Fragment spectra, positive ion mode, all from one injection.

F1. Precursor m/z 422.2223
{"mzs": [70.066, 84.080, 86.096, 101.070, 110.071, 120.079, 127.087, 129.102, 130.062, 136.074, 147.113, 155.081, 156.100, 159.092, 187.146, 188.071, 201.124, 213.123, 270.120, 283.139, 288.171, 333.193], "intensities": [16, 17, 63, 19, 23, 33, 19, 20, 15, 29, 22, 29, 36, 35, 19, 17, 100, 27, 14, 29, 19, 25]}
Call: Fragments with one fitting formula: 159.092 C10H11N2+, 155.081 C7H11N2O2+, 147.113 C6H15N2O2+, 110.071 C5H8N3+, 86.096 C5H12N+, 84.080 C5H10N+, 70.066 C4H8N+. Often a marker: 159.092 (tryptophan immonium), 110.071 (histidine immonium), 86.096 (leucine or isoleucine immonium); isomers are possible. It comes off at 3.4 min.

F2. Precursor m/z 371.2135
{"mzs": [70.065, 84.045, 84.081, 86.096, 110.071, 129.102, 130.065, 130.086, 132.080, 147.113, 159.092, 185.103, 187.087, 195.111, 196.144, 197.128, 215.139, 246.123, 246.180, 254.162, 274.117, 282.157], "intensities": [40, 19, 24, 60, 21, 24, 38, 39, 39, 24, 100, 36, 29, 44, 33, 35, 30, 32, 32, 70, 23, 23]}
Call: Fragments with one fitting formula: 159.092 C10H11N2+, 132.080 C9H10N+, 130.086 C6H12NO2+, 130.065 C9H8N+, 129.102 C6H13N2O+, 110.071 C5H8N3+, 86.096 C5H12N+, 84.081 C5H10N+, 70.065 C4H8N+. Often a marker: 159.092 (tryptophan immonium), 130.065 (indole methylene), 110.071 (histidine immonium); isomers are possible. It comes off at 3.5 min.

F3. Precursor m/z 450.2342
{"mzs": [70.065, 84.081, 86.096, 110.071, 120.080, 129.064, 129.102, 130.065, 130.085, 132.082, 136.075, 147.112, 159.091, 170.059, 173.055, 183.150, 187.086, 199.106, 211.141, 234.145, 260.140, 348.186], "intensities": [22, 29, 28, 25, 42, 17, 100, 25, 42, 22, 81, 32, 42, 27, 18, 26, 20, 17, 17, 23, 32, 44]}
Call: Candidate ion formulas, none certain: C21H32N5O6+ 0.09. Fragments with one fitting formula: 173.055 C6H9N2O4+, 147.112 C6H15N2O2+, 136.075 C8H10NO+, 130.065 C9H8N+, 129.102 C6H13N2O+, 120.080 C8H10N+, 110.071 C5H8N3+, 86.096 C5H12N+, 84.081 C5H10N+, 70.065 C4H8N+. Often a marker: 136.075 (tyrosine immonium), 130.065 (indole methylene), 120.080 (phenylalanine immonium); isomers are possible. It comes off at 3.6 min.

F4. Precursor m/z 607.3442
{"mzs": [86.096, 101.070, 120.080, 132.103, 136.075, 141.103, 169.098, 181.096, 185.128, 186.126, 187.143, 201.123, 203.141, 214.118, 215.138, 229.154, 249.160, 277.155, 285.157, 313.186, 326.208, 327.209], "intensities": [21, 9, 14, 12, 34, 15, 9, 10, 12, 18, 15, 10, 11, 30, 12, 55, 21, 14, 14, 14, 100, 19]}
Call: Fragments with one fitting formula: 101.070 C4H9N2O+, 86.096 C5H12N+. Often a marker: 86.096 (leucine or isoleucine immonium); isomers are possible. It comes off at 3.6 min.

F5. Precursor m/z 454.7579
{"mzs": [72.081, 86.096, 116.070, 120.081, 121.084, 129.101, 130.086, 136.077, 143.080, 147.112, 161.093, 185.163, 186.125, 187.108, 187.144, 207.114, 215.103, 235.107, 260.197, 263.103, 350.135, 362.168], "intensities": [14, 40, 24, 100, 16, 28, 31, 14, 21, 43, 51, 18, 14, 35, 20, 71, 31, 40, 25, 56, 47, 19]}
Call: Fragments with one fitting formula: 147.112 C6H15N2O2+, 130.086 C6H12NO2+, 120.081 C8H10N+, 116.070 C5H10NO2+, 86.096 C5H12N+, 72.081 C4H10N+. Often a marker: 120.081 (phenylalanine immonium), 86.096 (leucine or isoleucine immonium); isomers are possible. It comes off at 3.8 min.

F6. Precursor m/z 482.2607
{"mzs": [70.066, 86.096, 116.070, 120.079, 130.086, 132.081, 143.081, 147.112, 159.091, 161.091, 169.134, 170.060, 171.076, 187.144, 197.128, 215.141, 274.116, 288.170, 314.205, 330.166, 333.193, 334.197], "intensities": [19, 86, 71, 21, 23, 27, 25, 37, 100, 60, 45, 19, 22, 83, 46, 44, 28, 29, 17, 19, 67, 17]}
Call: Candidate ion formulas, none certain: C22H36N5O7+ 0.10. Fragments with one fitting formula: 171.076 C7H11N2O3+, 169.134 C9H17N2O+, 161.091 C6H13N2O3+, 159.091 C10H11N2+, 147.112 C6H15N2O2+, 143.081 C6H11N2O2+, 116.070 C5H10NO2+, 86.096 C5H12N+, 70.066 C4H8N+. Often a marker: 159.091 (tryptophan immonium), 86.096 (leucine or isoleucine immonium), 70.066 (proline immonium); isomers are possible. It comes off at 3.8 min.

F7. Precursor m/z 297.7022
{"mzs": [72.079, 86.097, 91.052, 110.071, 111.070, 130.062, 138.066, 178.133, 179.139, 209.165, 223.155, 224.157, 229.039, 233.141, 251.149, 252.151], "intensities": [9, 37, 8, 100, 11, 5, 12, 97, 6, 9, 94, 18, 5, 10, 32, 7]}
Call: No annotation. It comes off at 3.9 min.

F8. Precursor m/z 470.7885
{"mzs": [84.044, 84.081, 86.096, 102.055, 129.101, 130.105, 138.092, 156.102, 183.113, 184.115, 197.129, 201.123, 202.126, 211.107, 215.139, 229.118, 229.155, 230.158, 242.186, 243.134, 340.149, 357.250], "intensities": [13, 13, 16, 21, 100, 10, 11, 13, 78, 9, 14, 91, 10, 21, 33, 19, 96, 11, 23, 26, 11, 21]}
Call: Fragments with one fitting formula: 156.102 C8H14NO2+, 102.055 C4H8NO2+, 86.096 C5H12N+, 84.081 C5H10N+, 84.044 C4H6NO+. Often a marker: 86.096 (leucine or isoleucine immonium); isomers are possible. It comes off at 4.0 min.

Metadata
Sample origin: Acinonyx jubatus
Acquired on: maXis
Study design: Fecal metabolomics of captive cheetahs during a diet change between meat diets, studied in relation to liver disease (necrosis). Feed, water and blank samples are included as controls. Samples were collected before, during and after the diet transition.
Sample: material: feces; treatment: diet change to new meat diet; method: C18 positive ESI maXis; time: Pre-transition; health: healthy
Project: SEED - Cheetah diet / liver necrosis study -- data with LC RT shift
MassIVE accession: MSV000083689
